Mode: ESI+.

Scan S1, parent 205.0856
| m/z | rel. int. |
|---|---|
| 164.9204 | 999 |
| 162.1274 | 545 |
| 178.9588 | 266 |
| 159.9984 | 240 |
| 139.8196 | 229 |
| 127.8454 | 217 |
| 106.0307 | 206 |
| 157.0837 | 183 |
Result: Best ion formula, uncertain: C12H13O3+. This scan alone may not settle the call. RT 17.8 min.

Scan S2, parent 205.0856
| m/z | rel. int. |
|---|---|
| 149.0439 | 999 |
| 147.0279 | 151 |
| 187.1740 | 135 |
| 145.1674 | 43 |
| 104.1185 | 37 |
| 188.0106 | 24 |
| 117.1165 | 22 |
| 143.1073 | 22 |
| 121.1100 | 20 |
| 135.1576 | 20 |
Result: Likely siloxane background ion. RT 17.8 min.

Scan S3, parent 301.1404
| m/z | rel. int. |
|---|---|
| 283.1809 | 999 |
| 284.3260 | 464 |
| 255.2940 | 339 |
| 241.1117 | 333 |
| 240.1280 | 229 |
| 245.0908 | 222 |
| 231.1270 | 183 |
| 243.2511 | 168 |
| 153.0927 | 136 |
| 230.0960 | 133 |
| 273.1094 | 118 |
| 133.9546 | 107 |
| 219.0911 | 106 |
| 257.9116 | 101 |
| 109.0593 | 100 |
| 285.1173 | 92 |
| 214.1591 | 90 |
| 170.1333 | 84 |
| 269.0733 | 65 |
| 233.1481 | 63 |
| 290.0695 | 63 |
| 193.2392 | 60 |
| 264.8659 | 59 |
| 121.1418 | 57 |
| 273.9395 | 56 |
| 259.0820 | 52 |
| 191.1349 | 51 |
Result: Best ion formula, uncertain: C16H22NaO4+. This scan alone may not settle the call. Much of the strong signal is not assigned to this ion. RT 17.8 min.

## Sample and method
Mass spectrometer: LTQ Velos ETD
Run type: blank
Method: LC-MS/MS lipidomics, positive mode
Project: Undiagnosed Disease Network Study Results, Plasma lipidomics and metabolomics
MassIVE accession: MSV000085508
